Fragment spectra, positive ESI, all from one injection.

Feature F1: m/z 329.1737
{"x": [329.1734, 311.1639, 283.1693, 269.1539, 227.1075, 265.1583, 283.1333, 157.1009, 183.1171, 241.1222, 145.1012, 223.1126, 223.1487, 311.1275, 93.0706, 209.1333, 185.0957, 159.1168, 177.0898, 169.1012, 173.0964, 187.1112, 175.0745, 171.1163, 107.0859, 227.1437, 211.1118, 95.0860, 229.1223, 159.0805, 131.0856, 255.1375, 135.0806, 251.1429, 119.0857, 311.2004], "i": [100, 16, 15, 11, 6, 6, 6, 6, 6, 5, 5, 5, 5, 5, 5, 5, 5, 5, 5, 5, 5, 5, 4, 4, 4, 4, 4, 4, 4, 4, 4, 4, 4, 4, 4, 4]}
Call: Precursor loses H2O to 311.1639, CH2O2 to 283.1693, C2H4O2 to 269.1539, CH2O2 + H2O to 265.1583. Low-mass fragments fit 169.1012 C13H13+, 159.1168 C12H15+, 135.0806 C9H11O+, 131.0856 C10H11+, 119.0857 C9H11+, 107.0859 C8H11+, 95.0860 C7H11+, 93.0706 C7H9+. RT 8.2 min.

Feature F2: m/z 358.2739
{"x": [358.2740, 305.1747, 109.1013, 107.0859, 323.1851, 95.0860, 119.0859, 81.0704, 340.1948, 287.1640, 145.1014, 277.1801, 79.0549, 157.1012, 340.1522, 133.1014, 121.1016, 137.0962, 105.0701, 305.1356, 135.0805, 259.1696, 165.0910, 259.1335, 171.1173, 93.0706, 123.0805, 217.1227, 147.0808, 91.0549, 173.0957, 199.1116, 159.1172, 341.1440, 151.0754, 123.1170], "i": [100, 9, 9, 6, 6, 6, 6, 6, 5, 5, 5, 5, 5, 5, 5, 5, 4, 4, 4, 4, 4, 4, 4, 4, 4, 4, 4, 4, 4, 4, 3, 3, 3, 3, 3, 3], "label": ["C23H36NO2+ (precursor)", "", "C8H13+", "C8H11+", "", "C7H11+", "C9H11+", "C6H9+", "", "", "", "", "C6H7+", "C12H13+", "", "", "C9H13+", "C9H13O+", "C8H9+", "", "C9H11O+", "C17H23O2+ loss of C6H13N", "C10H13O2+ loss of C13H23N", "", "C13H15+ loss of C10H21NO2", "C7H9+", "C8H11O+", "C14H17O2+ loss of C9H19N", "C10H11O+", "C7H7+", "C12H13O+ loss of C11H23NO", "C14H15O+ loss of C9H21NO", "C12H15+ loss of C11H21NO2", "", "C9H11O2+", "C9H15+"]}
Call: Tentative composition C23H36NO2+. This scan alone may not settle the call. RT 8.3 min.

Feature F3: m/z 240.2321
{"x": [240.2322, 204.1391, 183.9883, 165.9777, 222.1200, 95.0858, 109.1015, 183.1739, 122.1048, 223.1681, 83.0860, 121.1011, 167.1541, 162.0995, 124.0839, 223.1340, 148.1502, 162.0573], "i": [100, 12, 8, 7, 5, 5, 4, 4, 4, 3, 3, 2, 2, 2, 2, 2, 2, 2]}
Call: Tentative composition C15H30NO+. This scan alone may not settle the call. RT 8.8 min.

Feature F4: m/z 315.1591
{"x": [315.1587, 297.1852, 297.1487, 269.1538, 255.1380, 171.1168, 215.1067, 159.1171, 269.1898, 133.1013, 213.1276, 157.1012, 169.1013, 145.1014, 109.1016, 195.1169, 241.1222, 187.1116, 81.0705, 161.0963, 209.1328, 149.0959, 119.0859, 95.0859, 107.0861, 185.1324, 185.0956, 251.1432, 173.0965, 227.1438, 279.1380, 223.1487, 199.1120, 237.1266, 181.1012, 121.1016], "i": [100, 54, 38, 33, 28, 23, 23, 20, 19, 18, 18, 18, 17, 17, 17, 16, 16, 15, 15, 15, 15, 15, 15, 14, 14, 14, 14, 13, 13, 13, 13, 12, 12, 12, 11, 11], "label": ["C19H23O4+ (precursor)", "", "C19H21O3+ loss of H2O", "C18H21O2+ loss of CH2O2", "C17H19O2+ loss of C2H4O2", "C13H15+ loss of C6H8O4", "C14H15O2+ loss of C5H8O2", "C12H15+ loss of C7H8O4", "", "", "C15H17O+ loss of C4H6O3", "C12H13+ loss of C7H10O4", "C13H13+ loss of C6H10O4", "", "C8H13+", "C15H15+ loss of C4H8O4", "C16H17O2+ loss of C3H6O2", "C13H15O+ loss of C6H8O3", "C6H9+", "C11H13O+ loss of C8H10O3", "C16H17+ loss of C3H6O4", "C10H13O+ loss of C9H10O3", "C9H11+ loss of C10H12O4", "C7H11+", "C8H11+", "C14H17+ loss of C5H6O4", "", "C18H19O+ loss of CH2O2 + H2O", "C12H13O+ loss of C7H10O3", "C16H19O+ loss of C3H4O3", "C19H19O2+ loss of 2 H2O", "C17H19+ loss of C2H4O4", "C14H15O+ loss of C5H8O3", "", "C14H13+ loss of C5H10O4", "C9H13+ loss of C10H10O4"]}
Call: Ion formula C19H23O4+; adduct and structure open. RT 8.8 min.

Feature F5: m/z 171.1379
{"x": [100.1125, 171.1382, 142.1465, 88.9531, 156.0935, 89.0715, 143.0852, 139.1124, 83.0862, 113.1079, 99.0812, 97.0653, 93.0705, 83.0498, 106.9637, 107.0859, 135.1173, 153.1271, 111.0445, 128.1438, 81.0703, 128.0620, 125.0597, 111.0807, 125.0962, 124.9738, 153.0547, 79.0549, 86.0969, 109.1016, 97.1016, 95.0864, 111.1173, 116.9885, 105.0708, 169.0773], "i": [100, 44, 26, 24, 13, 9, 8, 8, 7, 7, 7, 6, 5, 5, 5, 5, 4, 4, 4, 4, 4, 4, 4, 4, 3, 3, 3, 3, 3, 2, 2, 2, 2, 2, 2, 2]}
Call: C10H19O2+; most likely C10H18O2 as [M+H]+. No structure assigned. Much of the strong signal is not assigned to this ion. RT 9.1 min.

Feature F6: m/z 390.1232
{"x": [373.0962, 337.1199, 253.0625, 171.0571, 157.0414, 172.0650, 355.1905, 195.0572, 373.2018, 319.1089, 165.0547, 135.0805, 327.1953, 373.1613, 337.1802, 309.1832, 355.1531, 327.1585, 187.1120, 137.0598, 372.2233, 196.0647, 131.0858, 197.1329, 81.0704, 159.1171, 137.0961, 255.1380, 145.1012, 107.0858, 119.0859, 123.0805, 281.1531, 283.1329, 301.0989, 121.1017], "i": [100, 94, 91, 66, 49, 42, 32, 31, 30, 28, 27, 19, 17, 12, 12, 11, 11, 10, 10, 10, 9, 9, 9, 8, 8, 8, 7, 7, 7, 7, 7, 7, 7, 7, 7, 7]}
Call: Low-mass fragments fit 159.1171 C12H15+, 137.0961 C9H13O+, 135.0805 C9H11O+, 131.0858 C10H11+, 123.0805 C8H11O+, 121.1017 C9H13+, 119.0859 C9H11+, 107.0858 C8H11+, 81.0704 C6H9+. RT 9.1 min.

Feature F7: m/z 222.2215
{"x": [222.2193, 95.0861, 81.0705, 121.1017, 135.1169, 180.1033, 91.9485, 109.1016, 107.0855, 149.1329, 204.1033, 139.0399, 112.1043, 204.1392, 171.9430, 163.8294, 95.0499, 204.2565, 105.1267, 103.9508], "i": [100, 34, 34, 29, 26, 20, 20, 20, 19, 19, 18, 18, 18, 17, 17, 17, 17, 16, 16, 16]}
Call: Ion formula C15H28N+; adduct and structure open. RT 9.1 min.

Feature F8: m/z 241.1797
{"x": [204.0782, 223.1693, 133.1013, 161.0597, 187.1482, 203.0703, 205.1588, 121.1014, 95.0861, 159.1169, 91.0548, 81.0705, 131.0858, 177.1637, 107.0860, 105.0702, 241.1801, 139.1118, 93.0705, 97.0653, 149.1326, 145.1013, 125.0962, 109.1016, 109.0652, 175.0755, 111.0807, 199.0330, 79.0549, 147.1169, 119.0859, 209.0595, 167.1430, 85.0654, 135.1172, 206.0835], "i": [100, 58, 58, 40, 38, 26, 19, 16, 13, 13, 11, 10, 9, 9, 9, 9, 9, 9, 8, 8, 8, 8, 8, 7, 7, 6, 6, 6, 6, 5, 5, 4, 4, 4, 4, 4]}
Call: Ion formula C14H25O3+; adduct and structure open. RT 9.2 min.

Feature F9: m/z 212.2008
{"x": [212.2008, 97.1014, 83.0864, 170.1542, 88.9531, 85.0652, 166.0858, 131.0862, 82.0742, 166.1590, 95.0858, 95.9305], "i": [100, 8, 6, 5, 5, 4, 4, 3, 3, 3, 3, 3], "label": ["C13H26NO+ (precursor)", "C7H13+ loss of C6H13NO", "C6H11+ loss of C7H15NO", "C10H20NO+ loss of C3H6", "", "C5H9O+ loss of C8H17N", "", "", "", "C11H20N+ loss of C2H6O", "C7H11+ loss of C6H15NO", ""]}
Call: Tentatively N-Ethyl-4-menthane-3-carboxamide, CCNC(=O)C1CC(C)CCC1C(C)C (C13H25NO, [M+H]+). Class: Prenol lipids. RT 9.3 min.
Possible structures for C13H25NO [M+H]+ (probability): 0.61 N-Ethyl-4-menthane-3-carboxamide, CCNC(=O)C1CC(C)CCC1C(C)C; 0.03 N-ethyl-1-propan-2-ylcycloheptane-1-carboxamide, CCNC(=O)C1(C(C)C)CCCCCC1; 0.36 none of these

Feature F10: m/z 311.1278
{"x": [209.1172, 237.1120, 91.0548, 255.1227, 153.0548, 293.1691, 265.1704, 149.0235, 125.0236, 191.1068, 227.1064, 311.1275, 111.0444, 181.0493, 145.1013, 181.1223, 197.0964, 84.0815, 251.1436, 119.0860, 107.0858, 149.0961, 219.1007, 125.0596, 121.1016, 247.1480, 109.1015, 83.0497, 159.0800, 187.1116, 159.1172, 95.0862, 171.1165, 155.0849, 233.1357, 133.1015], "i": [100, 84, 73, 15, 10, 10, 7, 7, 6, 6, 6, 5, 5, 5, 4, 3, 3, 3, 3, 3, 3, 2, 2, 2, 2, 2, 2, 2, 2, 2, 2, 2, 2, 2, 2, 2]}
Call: Tentative composition C19H19O4+. RT 9.3 min.

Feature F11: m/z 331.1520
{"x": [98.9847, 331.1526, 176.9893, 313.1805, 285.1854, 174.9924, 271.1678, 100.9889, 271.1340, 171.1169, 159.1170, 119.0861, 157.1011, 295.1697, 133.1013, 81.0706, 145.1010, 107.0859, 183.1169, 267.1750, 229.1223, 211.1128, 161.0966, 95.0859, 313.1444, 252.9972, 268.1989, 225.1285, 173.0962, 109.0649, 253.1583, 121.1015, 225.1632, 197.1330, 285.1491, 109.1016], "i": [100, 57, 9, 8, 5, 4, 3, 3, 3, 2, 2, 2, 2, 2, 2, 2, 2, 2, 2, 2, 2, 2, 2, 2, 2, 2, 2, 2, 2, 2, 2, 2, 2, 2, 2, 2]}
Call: Formula candidates: C12H28O8P+ (score 0.51, explains 59%). If right, neutral C12H27O8P, [M+H]+. RT 9.3 min.

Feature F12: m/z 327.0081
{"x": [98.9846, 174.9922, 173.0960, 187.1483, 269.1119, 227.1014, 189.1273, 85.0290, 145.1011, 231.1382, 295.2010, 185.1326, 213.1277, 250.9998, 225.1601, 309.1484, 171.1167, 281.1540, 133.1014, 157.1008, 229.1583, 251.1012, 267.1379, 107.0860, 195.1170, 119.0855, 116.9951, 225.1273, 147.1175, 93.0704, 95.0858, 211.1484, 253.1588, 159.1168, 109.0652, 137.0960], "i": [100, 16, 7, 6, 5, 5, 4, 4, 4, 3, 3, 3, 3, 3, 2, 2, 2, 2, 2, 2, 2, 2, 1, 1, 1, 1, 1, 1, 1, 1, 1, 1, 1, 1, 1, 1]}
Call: Ion formula C9H19Cl3O4P+; adduct and structure open. This scan alone may not settle the call. RT 9.3 min.

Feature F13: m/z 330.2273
{"x": [185.1173, 167.1067, 267.1956, 239.1277, 295.1908, 221.1171, 213.1120, 98.9846, 101.0237, 193.1224, 249.1850, 83.0861, 179.1066, 225.1117, 175.1118, 107.0859, 133.1012, 99.0445, 85.1018, 149.0963, 165.0547, 161.0961, 97.1017, 119.0859, 153.0547, 123.0444, 183.0654, 197.1172, 139.1119, 195.1017, 277.1801, 177.1274, 121.1013, 169.0499, 151.1115, 137.0598], "i": [100, 37, 29, 17, 14, 13, 13, 10, 10, 9, 8, 7, 7, 6, 5, 4, 4, 3, 3, 3, 3, 3, 3, 3, 3, 3, 3, 2, 2, 2, 2, 2, 2, 2, 2, 2], "label": ["C10H17O3+ loss of C7H15NO2", "C10H15O2+ loss of C7H17NO3", "C16H27O3+ loss of CH5NO2", "", "C17H27O4+ loss of H2O + NH3", "", "C11H17O4+ loss of C6H15NO", "", "C4H5O3+", "", "C16H25O2+ loss of CH7NO3", "C6H11+", "C11H15O2+ loss of C6H17NO3", "", "C12H15O+ loss of C5H17NO4", "C8H11+", "", "", "", "", "", "", "", "", "", "", "", "", "", "", "", "", "", "", "", ""]}
Call: Tentative composition C17H32NO5+. RT 9.3 min.

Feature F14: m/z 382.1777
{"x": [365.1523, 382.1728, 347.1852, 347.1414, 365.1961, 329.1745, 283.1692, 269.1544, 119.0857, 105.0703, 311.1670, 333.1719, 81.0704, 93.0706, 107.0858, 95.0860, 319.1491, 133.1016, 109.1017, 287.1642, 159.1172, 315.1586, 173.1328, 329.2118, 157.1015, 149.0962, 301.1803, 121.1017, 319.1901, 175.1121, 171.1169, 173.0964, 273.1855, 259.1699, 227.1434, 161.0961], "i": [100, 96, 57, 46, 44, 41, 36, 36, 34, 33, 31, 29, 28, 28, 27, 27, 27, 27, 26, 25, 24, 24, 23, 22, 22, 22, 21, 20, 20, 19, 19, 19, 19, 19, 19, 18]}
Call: Precursor loses NH3 to 365.1523, H2O + NH3 to 347.1414. Low-mass fragments fit 173.1328 C13H17+, 171.1169 C13H15+, 159.1172 C12H15+, 157.1015 C12H13+, 149.0962 C10H13O+, 121.1017 C9H13+, 119.0857 C9H11+, 109.1017 C8H13+, 107.0858 C8H11+, 105.0703 C8H9+, 95.0860 C7H11+, 93.0706 C7H9+, 81.0704 C6H9+. RT 9.5 min.

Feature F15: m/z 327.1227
{"x": [91.0548, 85.1018, 277.2162, 113.0965, 95.0859, 121.1015, 107.0858, 81.0704, 309.1483, 93.0703, 187.1120, 281.1537, 267.1385, 295.2268, 105.0703, 309.1852, 133.1015, 109.1017, 157.1014, 79.0548, 147.1169, 183.1378, 229.1226, 149.0963, 119.0857, 145.1013, 173.0956, 135.1170, 171.1164, 281.1902, 165.0909, 213.1272, 131.0854, 161.0965, 169.1015, 253.1227], "i": [100, 13, 12, 11, 11, 11, 11, 10, 9, 9, 9, 8, 7, 6, 6, 6, 6, 6, 6, 6, 5, 5, 5, 5, 5, 5, 5, 5, 5, 4, 4, 4, 4, 4, 4, 4], "label": ["C7H7+", "", "", "C7H13O+", "C7H11+", "C9H13+", "C8H11+", "C6H9+", "", "C7H9+", "C13H15O+ loss of C6H4O4", "", "", "", "C8H9+", "", "", "C8H13+", "C12H13+ loss of C7H6O5", "C6H7+", "C11H15+ loss of C8H4O5", "", "C15H17O2+ loss of C4H2O3", "C10H13O+ loss of C9H6O4", "C9H11+", "", "C12H13O+ loss of C7H6O4", "", "C13H15+ loss of C6H4O5", "", "C10H13O2+ loss of C9H6O3", "C15H17O+ loss of C4H2O4", "C10H11+ loss of C9H8O5", "C11H13O+ loss of C8H6O4", "C13H13+ loss of C6H6O5", "C17H17O2+ loss of C2H2O3"]}
Call: Tentative composition C19H19O5+. RT 9.6 min.

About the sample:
Source given for the study: environmental samples
Instrument: Q Exactive
Preparation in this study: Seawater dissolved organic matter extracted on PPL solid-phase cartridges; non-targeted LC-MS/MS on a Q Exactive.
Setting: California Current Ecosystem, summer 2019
Extract: PPL solid-phase extraction
Material: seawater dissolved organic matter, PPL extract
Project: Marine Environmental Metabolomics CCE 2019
